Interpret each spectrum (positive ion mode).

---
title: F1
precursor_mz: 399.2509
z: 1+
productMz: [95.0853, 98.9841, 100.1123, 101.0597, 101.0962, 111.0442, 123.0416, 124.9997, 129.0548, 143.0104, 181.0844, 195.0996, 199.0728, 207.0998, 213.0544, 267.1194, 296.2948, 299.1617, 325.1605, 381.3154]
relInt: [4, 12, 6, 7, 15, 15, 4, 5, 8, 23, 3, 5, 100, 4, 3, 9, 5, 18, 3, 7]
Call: [M+H]+ of C18H39O7P; probably Tri(butoxyethyl)phosphate, CCCCOCCOP(=O)(OCCOCCCC)OCCOCCCC or a near isomer. Class: Organic phosphoric acids and derivatives. It comes off at 81.0 min.
Annotated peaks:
  299.1617 C12H28O6P+
  199.0728 C6H16O5P+
  143.0104 C2H8O5P+
  129.0548 C6H9O3+
  124.9997 C2H6O4P+
  111.0442 C6H7O2+
  101.0962 C6H13O+
  101.0597 C5H9O2+
  98.9841 H4O4P+
Chance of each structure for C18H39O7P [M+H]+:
  Tri(butoxyethyl)phosphate, CCCCOCCOP(=O)(OCCOCCCC)OCCOCCCC: 0.44
  not listed: 0.56

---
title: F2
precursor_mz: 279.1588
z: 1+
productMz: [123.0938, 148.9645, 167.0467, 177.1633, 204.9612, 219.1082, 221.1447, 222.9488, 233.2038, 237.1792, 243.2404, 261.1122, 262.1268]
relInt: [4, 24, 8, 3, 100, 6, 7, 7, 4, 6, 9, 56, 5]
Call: The ion is C16H23O4+. A better scan would help confirm this. Some main peaks are unassigned, so the spectrum may be mixed. It comes off at 81.1 min.

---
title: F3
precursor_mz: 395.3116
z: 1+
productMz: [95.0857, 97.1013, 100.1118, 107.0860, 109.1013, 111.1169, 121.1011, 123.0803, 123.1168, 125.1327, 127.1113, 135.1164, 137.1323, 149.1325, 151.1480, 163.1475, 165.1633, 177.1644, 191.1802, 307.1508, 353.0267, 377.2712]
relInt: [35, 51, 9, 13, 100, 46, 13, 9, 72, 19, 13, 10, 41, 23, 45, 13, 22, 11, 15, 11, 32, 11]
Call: Low-mass fragments fit 165.1633 C12H21+, 163.1475 C12H19+, 151.1480 C11H19+, 149.1325 C11H17+, 137.1323 C10H17+, 135.1164 C10H15+, 125.1327 C9H17+, 123.1168 C9H15+, 121.1011 C9H13+, 111.1169 C8H15+, 109.1013 C8H13+, 107.0860 C8H11+, 100.1118 C6H14N+, 97.1013 C7H13+, 95.0857 C7H11+. Formula: undetermined. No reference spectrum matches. It comes off at 81.1 min.

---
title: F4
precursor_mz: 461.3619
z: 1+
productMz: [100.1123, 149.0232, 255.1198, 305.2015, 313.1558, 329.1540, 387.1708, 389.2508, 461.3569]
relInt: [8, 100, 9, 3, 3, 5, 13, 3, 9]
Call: Ion formula probably C29H49O4+. A better scan would help confirm this. It comes off at 81.2 min.
Annotated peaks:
  149.0232 C8H5O3+

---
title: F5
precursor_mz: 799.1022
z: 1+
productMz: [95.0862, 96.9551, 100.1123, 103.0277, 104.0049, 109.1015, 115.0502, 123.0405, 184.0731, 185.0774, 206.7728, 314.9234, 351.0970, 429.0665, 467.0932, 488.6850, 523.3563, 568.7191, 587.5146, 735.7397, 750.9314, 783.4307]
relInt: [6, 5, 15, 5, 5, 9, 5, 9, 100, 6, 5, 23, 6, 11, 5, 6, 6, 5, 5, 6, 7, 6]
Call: Low-mass fragments fit 109.1015 C8H13+, 100.1123 C6H14N+, 95.0862 C7H11+. Formula: undetermined. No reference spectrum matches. It comes off at 81.3 min.

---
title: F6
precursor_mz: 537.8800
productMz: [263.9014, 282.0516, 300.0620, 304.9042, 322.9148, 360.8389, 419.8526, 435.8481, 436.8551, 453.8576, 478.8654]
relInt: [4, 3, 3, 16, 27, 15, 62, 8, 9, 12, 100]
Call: Reads as inorganic or metal-containing ion. It comes off at 81.4 min.

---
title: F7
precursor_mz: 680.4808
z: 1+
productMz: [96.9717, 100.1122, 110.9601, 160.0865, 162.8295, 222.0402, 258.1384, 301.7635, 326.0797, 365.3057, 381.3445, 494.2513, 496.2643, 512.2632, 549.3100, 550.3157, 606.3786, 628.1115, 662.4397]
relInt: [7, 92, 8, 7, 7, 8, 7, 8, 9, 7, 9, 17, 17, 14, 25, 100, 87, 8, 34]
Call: Low-mass fragments fit 160.0865 C9H10N3+, 100.1122 C6H14N+. Formula: undetermined. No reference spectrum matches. It comes off at 81.5 min.

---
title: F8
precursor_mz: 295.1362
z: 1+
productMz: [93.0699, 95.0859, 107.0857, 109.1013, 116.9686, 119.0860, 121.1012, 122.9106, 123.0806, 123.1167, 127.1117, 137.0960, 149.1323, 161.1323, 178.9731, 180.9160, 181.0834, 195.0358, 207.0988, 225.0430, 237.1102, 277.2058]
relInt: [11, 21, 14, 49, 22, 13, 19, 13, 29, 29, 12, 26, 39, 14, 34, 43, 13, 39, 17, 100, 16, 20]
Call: Low-mass fragments fit 161.1323 C12H17+, 149.1323 C11H17+, 127.1117 C8H15O+, 123.1167 C9H15+, 123.0806 C8H11O+, 121.1012 C9H13+, 119.0860 C9H11+, 109.1013 C8H13+, 107.0857 C8H11+, 95.0859 C7H11+, 93.0699 C7H9+. Formula: undetermined. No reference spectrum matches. It comes off at 81.6 min.

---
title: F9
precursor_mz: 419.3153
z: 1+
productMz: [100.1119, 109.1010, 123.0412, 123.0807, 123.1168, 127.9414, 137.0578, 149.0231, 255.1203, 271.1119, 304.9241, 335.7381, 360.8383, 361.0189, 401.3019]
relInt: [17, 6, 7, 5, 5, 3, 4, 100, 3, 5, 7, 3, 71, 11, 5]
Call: Tentatively Diisononyl phthalate, CC(C)CCCCCCOC(=O)c1ccccc1C(=O)OCCCCCCC(C)C or a related isomer (C26H42O4, [M+H]+). It comes off at 81.6 min.
Annotated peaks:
  149.0231 C8H5O3+
  123.1168 C9H15+
  123.0807 C8H11O+
  109.1010 C8H13+
Chance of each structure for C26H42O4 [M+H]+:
  Diisononyl phthalate, CC(C)CCCCCCOC(=O)c1ccccc1C(=O)OCCCCCCC(C)C: 0.50
  not listed: 0.50

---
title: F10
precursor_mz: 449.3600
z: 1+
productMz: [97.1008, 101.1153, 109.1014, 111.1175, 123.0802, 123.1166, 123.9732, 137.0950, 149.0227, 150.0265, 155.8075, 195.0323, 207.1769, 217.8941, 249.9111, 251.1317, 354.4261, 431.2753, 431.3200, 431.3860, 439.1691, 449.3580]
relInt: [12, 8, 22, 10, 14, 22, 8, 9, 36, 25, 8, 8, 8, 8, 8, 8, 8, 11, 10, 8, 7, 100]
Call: Low-mass fragments fit 123.1166 C9H15+, 111.1175 C8H15+, 109.1014 C8H13+, 97.1008 C7H13+. Formula: undetermined. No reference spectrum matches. It comes off at 81.6 min.

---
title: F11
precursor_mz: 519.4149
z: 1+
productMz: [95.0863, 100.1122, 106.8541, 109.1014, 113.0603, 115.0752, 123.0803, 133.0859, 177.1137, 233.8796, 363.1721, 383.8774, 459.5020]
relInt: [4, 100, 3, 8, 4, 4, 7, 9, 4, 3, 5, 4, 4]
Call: Candidate ion formulas, none certain: C31H55N2O4+, score 0.59. Top candidate: [M+H]+ of C31H54N2O4. Assuming C31H55N2O4+: fragments: 123.0803 C8H11O+, 109.1014 C8H13+, 100.1122 C6H14N+, 95.0863 C7H11+. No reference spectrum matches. It comes off at 81.7 min.

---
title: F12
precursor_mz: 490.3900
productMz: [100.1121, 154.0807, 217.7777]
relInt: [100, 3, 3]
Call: Ion formula probably C30H52NO4+. A better scan would help confirm this. It comes off at 81.9 min.
Annotated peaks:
  100.1121 C6H14N+

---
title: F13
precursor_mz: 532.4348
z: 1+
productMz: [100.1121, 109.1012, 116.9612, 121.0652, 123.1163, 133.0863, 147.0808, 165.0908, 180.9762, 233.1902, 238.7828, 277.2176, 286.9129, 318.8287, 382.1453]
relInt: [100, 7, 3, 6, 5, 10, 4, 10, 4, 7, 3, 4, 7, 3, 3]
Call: Candidate ion formulas, none certain: C33H58NO4+, score 0.85. Assuming C33H58NO4+: fragments: 277.2176 C18H29O2+, 233.1902 C16H25O+, 165.0908 C10H13O2+, 123.1163 C9H15+, 121.0652 C8H9O+, 109.1012 C8H13+, 100.1121 C6H14N+. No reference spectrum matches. It comes off at 81.9 min.

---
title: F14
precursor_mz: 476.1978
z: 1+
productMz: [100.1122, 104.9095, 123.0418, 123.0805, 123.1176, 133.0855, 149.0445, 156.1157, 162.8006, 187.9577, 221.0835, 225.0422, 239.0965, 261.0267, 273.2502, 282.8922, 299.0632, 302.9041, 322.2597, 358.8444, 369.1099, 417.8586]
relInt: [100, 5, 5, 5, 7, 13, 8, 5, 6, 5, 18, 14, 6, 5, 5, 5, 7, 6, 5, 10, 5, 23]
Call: Low-mass fragments fit 123.1176 C9H15+, 123.0805 C8H11O+, 100.1122 C6H14N+. Formula: undetermined. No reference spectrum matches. It comes off at 82.0 min.

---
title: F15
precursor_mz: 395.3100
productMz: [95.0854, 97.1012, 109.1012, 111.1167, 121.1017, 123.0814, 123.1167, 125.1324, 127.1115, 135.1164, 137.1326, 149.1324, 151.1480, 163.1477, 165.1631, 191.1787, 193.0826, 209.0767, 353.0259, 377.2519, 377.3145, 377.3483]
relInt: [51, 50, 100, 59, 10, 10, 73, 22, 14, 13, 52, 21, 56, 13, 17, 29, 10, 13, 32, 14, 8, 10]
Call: Low-mass fragments fit 165.1631 C12H21+, 163.1477 C12H19+, 151.1480 C11H19+, 149.1324 C11H17+, 137.1326 C10H17+, 135.1164 C10H15+, 125.1324 C9H17+, 123.1167 C9H15+, 121.1017 C9H13+, 111.1167 C8H15+, 109.1012 C8H13+, 97.1012 C7H13+, 95.0854 C7H11+. Formula: undetermined. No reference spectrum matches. It comes off at 82.1 min.

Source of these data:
Organism or sample type: Mus musculus
Instrument: LTQ Orbitrap Velos
Study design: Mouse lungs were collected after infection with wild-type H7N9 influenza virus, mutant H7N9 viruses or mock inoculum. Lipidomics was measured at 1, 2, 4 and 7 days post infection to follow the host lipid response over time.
Sample: method: lipidomics LC-MS/MS positive mode, LTQ Orbitrap Velos; time: 1 days; material: lung
Data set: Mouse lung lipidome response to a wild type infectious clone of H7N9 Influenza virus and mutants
Tags: omics, lipidomics, H7N9
Accession: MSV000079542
